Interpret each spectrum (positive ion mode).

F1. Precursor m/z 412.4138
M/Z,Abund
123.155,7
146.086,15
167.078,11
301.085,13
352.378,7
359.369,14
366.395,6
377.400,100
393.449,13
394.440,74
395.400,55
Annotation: Tentative composition C26H54NO2+. Elutes at 2949 s.

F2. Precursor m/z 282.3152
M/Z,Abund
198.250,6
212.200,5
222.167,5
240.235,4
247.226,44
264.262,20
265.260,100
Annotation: Tentative composition C19H40N+. This scan alone may not settle the call. Some main peaks are unassigned, so the spectrum may be mixed. Elutes at 2950 s.

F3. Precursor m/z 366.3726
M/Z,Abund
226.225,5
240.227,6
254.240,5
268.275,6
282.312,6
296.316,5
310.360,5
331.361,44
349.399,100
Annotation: Composition C24H48NO+; not identified further. This scan alone may not settle the call. Some main peaks are unassigned, so the spectrum may be mixed. Elutes at 2951 s.

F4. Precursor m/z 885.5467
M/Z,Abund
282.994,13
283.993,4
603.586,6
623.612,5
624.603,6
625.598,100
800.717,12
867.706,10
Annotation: Composition C47H82O13P+; not identified further. Another ion of the same compound would help confirm this. Elutes at 2959 s.

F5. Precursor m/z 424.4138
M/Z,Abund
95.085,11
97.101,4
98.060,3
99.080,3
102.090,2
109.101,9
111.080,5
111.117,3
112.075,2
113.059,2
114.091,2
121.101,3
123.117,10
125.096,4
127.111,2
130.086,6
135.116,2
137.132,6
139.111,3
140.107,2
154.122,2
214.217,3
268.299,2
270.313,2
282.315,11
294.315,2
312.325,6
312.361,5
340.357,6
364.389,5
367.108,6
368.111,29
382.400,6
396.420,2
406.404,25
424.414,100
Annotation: Tentative composition C27H54NO2+. Another ion of the same compound would help confirm this. Estimated probability 0.65. Elutes at 2959 s.
Assigned peaks: m/z 95.085 C7H11+; m/z 97.101 C7H13+; m/z 99.080 C6H11O+; m/z 109.101 C8H13+; m/z 111.080 C7H11O+; m/z 111.117 C8H15+; m/z 113.059 C6H9O2+; m/z 121.101 C9H13+; m/z 123.117 C9H15+; m/z 125.096 C8H13O+; m/z 127.111 C8H15O+; m/z 135.116 C10H15+; m/z 137.132 C10H17+; m/z 139.111 C9H15O+; m/z 154.122 C9H16NO+; m/z 214.217 C13H28NO+; m/z 268.299 C18H38N+; m/z 270.313 C18H40N+; m/z 282.315 C19H40N+; m/z 294.315 C20H40N+; m/z 312.325 C20H42NO+; m/z 312.361 C21H46N+; m/z 340.357 C22H46NO+ (loss of C5H8O); m/z 382.400 C25H52NO+ (loss of C2H2O); m/z 396.420 C26H54NO+ (loss of CO); m/z 406.404 C27H52NO+ (loss of H2O); m/z 424.414 C27H54NO2+ (precursor)

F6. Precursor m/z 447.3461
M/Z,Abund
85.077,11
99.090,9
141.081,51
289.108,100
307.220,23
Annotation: Tentative composition C28H47O4+. This scan alone may not settle the call. Some main peaks are unassigned, so the spectrum may be mixed. Elutes at 2963 s.

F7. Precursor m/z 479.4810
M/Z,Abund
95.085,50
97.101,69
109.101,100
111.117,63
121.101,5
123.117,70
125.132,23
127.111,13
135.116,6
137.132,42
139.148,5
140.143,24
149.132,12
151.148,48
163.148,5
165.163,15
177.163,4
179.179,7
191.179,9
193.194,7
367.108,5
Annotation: By mass alone: 165.163 C12H21+, 151.148 C11H19+, 149.132 C11H17+, 140.143 C9H18N+, 139.148 C10H19+, 137.132 C10H17+, 135.116 C10H15+, 125.132 C9H17+, 123.117 C9H15+, 121.101 C9H13+, 111.117 C8H15+, 109.101 C8H13+, 97.101 C7H13+, 95.085 C7H11+. No formula scored well. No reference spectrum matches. Elutes at 2965 s.

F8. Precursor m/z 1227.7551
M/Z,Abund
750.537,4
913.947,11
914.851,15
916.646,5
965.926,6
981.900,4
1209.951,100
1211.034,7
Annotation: Tentative composition C60H111N2O23+. Another ion of the same compound would help confirm this. Some main peaks are unassigned, so the spectrum may be mixed. Elutes at 2972 s.

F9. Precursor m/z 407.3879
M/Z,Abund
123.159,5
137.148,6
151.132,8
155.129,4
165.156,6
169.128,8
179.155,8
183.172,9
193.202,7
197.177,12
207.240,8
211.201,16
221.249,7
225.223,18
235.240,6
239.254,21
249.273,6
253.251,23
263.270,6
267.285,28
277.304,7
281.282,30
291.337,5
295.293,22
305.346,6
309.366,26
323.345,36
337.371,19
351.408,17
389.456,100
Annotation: Composition C27H51O2+; not identified further. This scan alone may not settle the call. Some main peaks are unassigned, so the spectrum may be mixed. Elutes at 2976 s.

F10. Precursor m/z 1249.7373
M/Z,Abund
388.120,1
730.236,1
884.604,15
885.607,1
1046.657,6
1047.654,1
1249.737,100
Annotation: Tentatively CCCCCCCCCCCCCC=CC(O)C(COC1OC(CO)C(OC2OC(CO)C(OC3OC(CO)C(O)C(O)C3NC(C)=O)C(OC3OC(CO)C(O)C(O)C3O)C2O)C(O)C1O)NC(=O)CCCCCCCCCCCCCCC or a related isomer (C60H110N2O23, [M+Na]+). Class: Sphingolipids. Estimated probability 0.52. Elutes at 2977 s.
Assigned peaks: m/z 1046.657 C52H97NNaO18+; m/z 1249.737 C60H110N2NaO23+ (precursor)

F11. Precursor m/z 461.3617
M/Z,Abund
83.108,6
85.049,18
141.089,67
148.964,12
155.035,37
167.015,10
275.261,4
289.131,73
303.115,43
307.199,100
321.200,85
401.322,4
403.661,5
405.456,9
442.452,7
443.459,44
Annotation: Composition C29H49O4+; not identified further. This scan alone may not settle the call. Some main peaks are unassigned, so the spectrum may be mixed. Elutes at 2980 s.

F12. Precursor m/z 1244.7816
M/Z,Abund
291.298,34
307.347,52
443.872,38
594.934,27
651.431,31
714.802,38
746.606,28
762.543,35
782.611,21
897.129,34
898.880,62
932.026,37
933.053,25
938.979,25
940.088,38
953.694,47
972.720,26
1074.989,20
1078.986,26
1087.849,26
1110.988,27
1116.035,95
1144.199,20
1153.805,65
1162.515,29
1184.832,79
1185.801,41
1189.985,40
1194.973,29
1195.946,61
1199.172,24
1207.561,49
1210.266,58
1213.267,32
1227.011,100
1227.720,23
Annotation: Tentative composition C60H114N3O23+. Another ion of the same compound would help confirm this. Some main peaks are unassigned, so the spectrum may be mixed. Elutes at 2989 s.

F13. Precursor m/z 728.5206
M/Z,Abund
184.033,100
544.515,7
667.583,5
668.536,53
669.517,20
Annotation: Tentative composition C40H75NO8P+. Elutes at 2991 s.

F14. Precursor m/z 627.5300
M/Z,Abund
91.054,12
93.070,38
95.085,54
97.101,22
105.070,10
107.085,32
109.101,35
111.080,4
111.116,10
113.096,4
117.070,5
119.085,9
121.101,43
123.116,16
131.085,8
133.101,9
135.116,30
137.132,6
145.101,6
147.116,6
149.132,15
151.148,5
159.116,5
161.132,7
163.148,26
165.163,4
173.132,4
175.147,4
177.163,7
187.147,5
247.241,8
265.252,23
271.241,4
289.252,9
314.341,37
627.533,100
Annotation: C41H71O4+; most likely C41H72O5 as [M+H-H2O]+. No structure assigned. Class: Glycerolipids. This scan alone may not settle the call. Estimated probability 0.83. Elutes at 2992 s.
Assigned peaks: m/z 91.054 C7H7+; m/z 93.070 C7H9+; m/z 95.085 C7H11+; m/z 97.101 C7H13+; m/z 105.070 C8H9+; m/z 107.085 C8H11+; m/z 109.101 C8H13+; m/z 111.080 C7H11O+; m/z 111.116 C8H15+; m/z 113.096 C7H13O+; m/z 117.070 C9H9+; m/z 119.085 C9H11+; m/z 121.101 C9H13+; m/z 123.116 C9H15+; m/z 131.085 C10H11+; m/z 133.101 C10H13+; m/z 135.116 C10H15+; m/z 137.132 C10H17+; m/z 145.101 C11H13+; m/z 147.116 C11H15+; m/z 149.132 C11H17+; m/z 151.148 C11H19+; m/z 159.116 C12H15+; m/z 161.132 C12H17+; m/z 163.148 C12H19+; m/z 165.163 C12H21+; m/z 173.132 C13H17+; m/z 175.147 C13H19+; m/z 177.163 C13H21+; m/z 187.147 C14H19+; m/z 247.241 C18H31+; m/z 265.252 C18H33O+; m/z 271.241 C20H31+; m/z 289.252 C20H33O+; m/z 627.533 C41H71O4+ (precursor)

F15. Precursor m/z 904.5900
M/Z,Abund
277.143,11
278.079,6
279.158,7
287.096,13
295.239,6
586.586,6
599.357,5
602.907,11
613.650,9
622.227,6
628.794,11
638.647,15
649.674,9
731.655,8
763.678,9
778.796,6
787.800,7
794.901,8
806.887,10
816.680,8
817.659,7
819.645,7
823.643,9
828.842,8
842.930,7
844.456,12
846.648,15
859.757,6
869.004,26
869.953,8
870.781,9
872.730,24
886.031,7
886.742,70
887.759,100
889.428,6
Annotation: Tentative composition C47H87NO13P+. This scan alone may not settle the call. Some main peaks are unassigned, so the spectrum may be mixed. Elutes at 2995 s.

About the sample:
Sample origin: Homo sapiens
Instrument: LTQ Orbitrap Velos
Material: primary lung fibroblasts
Time: 12 h
Treatment: mock infection (control)
Method: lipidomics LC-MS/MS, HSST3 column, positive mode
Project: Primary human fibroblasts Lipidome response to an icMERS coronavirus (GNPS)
